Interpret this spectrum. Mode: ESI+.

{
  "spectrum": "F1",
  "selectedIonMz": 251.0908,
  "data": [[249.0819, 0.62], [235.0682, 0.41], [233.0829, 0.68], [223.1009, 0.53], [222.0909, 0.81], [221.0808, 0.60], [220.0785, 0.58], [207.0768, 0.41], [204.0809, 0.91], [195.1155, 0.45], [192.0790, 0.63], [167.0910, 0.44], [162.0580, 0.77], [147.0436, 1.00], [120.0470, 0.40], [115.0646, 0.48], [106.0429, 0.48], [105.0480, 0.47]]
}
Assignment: Ion formula probably C16H12NO2+. What was isolated is the M+1 isotope of that ion. Retention time: 5.3 min.

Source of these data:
MS platform: maXis
Run type: standard
Method: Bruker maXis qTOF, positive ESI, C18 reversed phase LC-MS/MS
Material: natural product library compound MLS001141329
Study: NIH Natural Products Library
